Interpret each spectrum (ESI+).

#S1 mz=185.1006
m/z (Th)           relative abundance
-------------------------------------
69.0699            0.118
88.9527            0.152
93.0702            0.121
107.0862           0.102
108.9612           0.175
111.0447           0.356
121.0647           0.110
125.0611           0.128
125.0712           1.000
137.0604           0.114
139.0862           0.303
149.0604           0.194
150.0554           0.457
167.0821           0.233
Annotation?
By mass alone: 107.0862 C8H11+, 93.0702 C7H9+, 69.0699 C5H9+. No formula scored well. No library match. Eluted at 353 s.

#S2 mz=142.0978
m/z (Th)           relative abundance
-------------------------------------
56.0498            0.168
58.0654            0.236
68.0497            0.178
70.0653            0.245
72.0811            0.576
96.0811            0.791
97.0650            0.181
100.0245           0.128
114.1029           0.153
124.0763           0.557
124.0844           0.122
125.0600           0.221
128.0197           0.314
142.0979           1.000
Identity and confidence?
Ion C6H12N3O+, likely [M+H]+ of C6H11N3O; structure open. Eluted at 354 s.

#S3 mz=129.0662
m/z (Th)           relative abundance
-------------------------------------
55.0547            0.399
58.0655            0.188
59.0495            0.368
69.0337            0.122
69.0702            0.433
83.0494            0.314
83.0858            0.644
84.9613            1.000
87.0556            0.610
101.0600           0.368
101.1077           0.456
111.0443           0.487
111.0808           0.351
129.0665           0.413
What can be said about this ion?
Ion C5H9N2O2+, likely [M+H]+ of C5H8N2O2; structure open. Eluted at 357 s.

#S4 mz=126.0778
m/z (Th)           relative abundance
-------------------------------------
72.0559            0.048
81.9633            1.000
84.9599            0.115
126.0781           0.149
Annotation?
Ion formula probably C4H8N5+. The call may need more than this one scan. Some main peaks are unassigned, so the spectrum may be mixed. Eluted at 360 s.

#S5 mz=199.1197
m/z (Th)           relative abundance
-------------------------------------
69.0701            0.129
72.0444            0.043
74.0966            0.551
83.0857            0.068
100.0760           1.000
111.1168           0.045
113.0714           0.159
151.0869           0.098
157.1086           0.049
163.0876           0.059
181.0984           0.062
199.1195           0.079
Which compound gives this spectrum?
Ion C8H15N4O2+, likely [M+H]+ of C8H14N4O2; structure open. Estimated probability 0.85. Eluted at 362 s.
Annotated peaks: m/z 199.1195 precursor; m/z 157.1086 C6H13N4O+; m/z 113.0714 C5H9N2O+; m/z 100.0760 C5H10NO+; m/z 83.0857 C6H11+; m/z 74.0966 C4H12N+; m/z 72.0444 C3H6NO+; m/z 69.0701 C5H9+

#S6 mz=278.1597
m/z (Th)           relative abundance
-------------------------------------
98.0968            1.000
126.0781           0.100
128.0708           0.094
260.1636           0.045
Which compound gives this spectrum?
Neutral losses: C6H12O6 to 98.0968. By mass alone: 128.0708 C6H10NO2+, 98.0968 C6H12N+. No formula scored well. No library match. Eluted at 364 s.

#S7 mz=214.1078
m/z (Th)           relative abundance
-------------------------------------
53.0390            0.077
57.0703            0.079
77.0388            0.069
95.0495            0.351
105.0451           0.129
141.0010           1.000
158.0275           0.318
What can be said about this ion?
Ion formula probably C10H16NO4+. The call may need more than this one scan. Some main peaks are unassigned, so the spectrum may be mixed. Eluted at 366 s.

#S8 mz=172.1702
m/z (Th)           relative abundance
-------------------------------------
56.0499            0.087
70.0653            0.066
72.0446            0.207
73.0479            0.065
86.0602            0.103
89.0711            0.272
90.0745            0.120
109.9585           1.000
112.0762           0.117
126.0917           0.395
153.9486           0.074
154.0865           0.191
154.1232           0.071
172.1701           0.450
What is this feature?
Ion formula probably C10H22NO+. Eluted at 370 s.

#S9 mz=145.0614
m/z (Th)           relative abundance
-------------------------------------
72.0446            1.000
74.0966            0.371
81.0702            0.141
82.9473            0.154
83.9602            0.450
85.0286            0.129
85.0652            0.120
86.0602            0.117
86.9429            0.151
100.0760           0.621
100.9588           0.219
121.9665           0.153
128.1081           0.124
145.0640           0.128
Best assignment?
Ion formula C5H9N2O3+; adduct and structure open. This scan alone may not settle the call. Some main peaks are unassigned, so the spectrum may be mixed. Eluted at 370 s.

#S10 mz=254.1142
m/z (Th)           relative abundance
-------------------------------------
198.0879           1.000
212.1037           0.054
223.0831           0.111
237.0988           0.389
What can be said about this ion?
Ion formula C11H16N3O4+; adduct and structure open. This scan alone may not settle the call. Estimated probability 0.92. Eluted at 375 s.
Annotated peaks: m/z 212.1037 C9H14N3O3+; m/z 198.0879 C8H12N3O3+

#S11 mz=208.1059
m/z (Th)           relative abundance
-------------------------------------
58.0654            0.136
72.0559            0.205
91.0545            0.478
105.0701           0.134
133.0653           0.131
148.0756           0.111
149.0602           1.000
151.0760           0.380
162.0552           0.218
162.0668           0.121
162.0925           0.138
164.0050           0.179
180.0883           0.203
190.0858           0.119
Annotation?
By mass alone: 72.0559 C2H6N3+, 58.0654 C3H8N+. No formula scored well. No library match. Eluted at 376 s.

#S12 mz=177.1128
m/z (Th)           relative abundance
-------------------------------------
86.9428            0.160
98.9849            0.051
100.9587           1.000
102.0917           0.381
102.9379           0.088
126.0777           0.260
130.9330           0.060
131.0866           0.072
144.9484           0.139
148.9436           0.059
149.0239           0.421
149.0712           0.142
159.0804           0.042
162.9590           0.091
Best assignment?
By mass alone: 102.0917 C5H12NO+. No formula scored well. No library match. Eluted at 377 s.

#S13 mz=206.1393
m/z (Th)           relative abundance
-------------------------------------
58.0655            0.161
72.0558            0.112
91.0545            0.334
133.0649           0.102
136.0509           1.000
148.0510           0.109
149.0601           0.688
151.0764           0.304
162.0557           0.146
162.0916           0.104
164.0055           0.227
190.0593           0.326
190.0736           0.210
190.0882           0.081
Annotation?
By mass alone: 72.0558 C2H6N3+, 58.0655 C3H8N+. No formula scored well. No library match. Eluted at 379 s.

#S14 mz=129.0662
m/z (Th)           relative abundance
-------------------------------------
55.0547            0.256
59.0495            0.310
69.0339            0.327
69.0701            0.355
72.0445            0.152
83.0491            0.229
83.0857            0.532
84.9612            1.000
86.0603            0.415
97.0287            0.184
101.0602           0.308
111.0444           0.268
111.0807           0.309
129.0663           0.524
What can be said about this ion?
Ion formula C5H9N2O2+; adduct and structure open. Eluted at 380 s.

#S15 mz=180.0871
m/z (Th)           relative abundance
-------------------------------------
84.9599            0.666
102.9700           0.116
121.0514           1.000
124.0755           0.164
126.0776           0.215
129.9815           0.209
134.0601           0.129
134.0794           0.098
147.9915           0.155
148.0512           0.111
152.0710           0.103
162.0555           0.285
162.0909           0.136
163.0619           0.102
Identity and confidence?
By mass alone: 121.0514 C5H5N4+. No formula scored well. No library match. Eluted at 382 s.

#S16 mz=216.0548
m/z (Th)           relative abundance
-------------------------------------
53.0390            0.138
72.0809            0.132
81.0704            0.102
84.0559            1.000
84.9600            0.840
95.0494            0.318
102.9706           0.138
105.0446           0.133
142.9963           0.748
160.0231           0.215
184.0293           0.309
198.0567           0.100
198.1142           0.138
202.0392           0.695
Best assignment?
Neutral losses: CH4O to 184.0293. By mass alone: 105.0446 C6H5N2+, 95.0494 C6H7O+, 84.0559 C3H6N3+, 81.0704 C6H9+, 72.0809 C4H10N+, 53.0390 C4H5+. No formula scored well. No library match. Eluted at 382 s.

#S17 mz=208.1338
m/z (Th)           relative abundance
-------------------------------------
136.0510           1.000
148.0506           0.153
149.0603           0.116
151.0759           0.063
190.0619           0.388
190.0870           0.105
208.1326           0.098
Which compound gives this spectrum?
Ion formula C12H18NO2+; adduct and structure open. This scan alone may not settle the call. Eluted at 386 s.

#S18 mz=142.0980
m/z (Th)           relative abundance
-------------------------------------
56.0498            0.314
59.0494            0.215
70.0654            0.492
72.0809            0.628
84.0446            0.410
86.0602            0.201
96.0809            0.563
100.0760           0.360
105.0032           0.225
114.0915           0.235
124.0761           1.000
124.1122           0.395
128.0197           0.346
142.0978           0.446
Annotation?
Ion C6H12N3O+, likely [M+H]+ of C6H11N3O; structure open. Eluted at 386 s.

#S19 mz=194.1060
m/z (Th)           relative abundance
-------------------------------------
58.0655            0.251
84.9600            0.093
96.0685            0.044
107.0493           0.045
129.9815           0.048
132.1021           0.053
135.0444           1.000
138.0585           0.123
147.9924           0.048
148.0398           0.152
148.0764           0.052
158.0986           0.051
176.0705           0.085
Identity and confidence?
By mass alone: 58.0655 C3H8N+. No formula scored well. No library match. Eluted at 387 s.

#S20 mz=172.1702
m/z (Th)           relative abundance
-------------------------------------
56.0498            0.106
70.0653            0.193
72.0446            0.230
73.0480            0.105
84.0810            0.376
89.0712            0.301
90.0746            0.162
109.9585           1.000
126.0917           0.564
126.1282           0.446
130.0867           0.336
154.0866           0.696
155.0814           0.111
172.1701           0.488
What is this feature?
Ion C10H22NO+, likely [M+H]+ of C10H21NO; structure open. Eluted at 391 s.

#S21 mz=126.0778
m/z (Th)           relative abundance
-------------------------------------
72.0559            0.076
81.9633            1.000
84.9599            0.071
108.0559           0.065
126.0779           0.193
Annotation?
Ion formula probably C4H8N5+. The call may need more than this one scan. Some main peaks are unassigned, so the spectrum may be mixed. Eluted at 396 s.

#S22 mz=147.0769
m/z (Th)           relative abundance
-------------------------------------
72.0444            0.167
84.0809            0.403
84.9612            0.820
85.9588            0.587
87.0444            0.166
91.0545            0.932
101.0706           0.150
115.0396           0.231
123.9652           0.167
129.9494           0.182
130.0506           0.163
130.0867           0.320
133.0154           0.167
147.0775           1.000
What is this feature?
Ion C5H11N2O3+, likely [M+H]+ of C5H10N2O3; structure open. Eluted at 402 s.

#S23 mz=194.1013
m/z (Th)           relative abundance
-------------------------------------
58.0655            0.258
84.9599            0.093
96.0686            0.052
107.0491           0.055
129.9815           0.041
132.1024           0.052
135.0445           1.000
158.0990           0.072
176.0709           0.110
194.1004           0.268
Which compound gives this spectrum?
By mass alone: 132.1024 C6H14NO2+, 58.0655 C3H8N+. No formula scored well. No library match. Eluted at 407 s.

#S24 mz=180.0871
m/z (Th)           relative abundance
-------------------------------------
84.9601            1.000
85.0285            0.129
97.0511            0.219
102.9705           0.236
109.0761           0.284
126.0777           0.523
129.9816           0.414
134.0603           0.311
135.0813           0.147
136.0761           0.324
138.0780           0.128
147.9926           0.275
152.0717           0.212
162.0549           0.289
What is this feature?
By mass alone: 138.0780 C5H8N5+, 109.0761 C6H9N2+, 97.0511 C3H5N4+. No formula scored well. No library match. Eluted at 409 s.

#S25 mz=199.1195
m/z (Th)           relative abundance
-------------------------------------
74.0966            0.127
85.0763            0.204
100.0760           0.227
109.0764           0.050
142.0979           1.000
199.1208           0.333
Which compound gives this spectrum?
[M+H]+ of C8H14N4O2; best candidate, uncertain: Mebicar, CN1C(=O)N(C)C2C1N(C)C(=O)N2C. Likely class: Azolidines. Estimated probability 0.58. Eluted at 410 s.
Ranked candidates for C8H14N4O2 [M+H]+: Mebicar, CN1C(=O)N(C)C2C1N(C)C(=O)N2C, p=58%; not listed, p=42%
Annotated peaks: m/z 199.1208 precursor; m/z 142.0979 C6H12N3O+; m/z 109.0764 C6H9N2+; m/z 100.0760 C5H10NO+; m/z 85.0763 C4H9N2+; m/z 74.0966 C4H12N+

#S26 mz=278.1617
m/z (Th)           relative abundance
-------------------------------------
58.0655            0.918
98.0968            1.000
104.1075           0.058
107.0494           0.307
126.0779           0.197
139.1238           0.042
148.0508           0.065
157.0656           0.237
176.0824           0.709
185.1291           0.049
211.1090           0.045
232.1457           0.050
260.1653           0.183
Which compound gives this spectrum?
Neutral losses: C6H12O6 to 98.0968. By mass alone: 148.0508 C7H6N3O+, 104.1075 C5H14NO+, 98.0968 C6H12N+, 58.0655 C3H8N+. Tentative formulas, best first: C13H20N5O2+ 0.35. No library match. Eluted at 415 s.

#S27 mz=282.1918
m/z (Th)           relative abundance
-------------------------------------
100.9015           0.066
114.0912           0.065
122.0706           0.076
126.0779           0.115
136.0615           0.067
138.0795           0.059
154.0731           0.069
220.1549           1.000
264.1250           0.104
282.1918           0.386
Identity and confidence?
Ion formula probably C12H28NO6+. Estimated probability 0.55. Eluted at 416 s.
Annotated peaks: m/z 282.1918 precursor; m/z 220.1549 C10H22NO4+; m/z 136.0615 C4H10NO4+; m/z 114.0912 C6H12NO+

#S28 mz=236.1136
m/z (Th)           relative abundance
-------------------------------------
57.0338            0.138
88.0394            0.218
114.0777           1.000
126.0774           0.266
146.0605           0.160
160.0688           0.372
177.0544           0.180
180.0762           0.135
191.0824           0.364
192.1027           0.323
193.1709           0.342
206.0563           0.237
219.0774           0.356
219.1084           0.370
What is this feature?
Ion formula probably C9H18NO6+. This scan alone may not settle the call. Some main peaks are unassigned, so the spectrum may be mixed. Eluted at 418 s.

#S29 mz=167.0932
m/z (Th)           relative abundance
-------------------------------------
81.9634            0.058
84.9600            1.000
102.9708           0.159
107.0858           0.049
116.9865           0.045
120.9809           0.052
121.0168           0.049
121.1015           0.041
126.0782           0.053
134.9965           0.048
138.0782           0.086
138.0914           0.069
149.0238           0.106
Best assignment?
Ion formula C7H11N4O+; adduct and structure open. This scan alone may not settle the call. Some main peaks are unassigned, so the spectrum may be mixed. Eluted at 420 s.

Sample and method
MS platform: Q Exactive
Preparation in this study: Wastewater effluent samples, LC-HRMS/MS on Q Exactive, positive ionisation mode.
Sample metadata: material: wastewater effluent; method: positive mode LC-MS/MS Q Exactive
Dataset: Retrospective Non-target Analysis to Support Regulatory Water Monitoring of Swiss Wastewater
Tags: wastewater, wastewater effluent
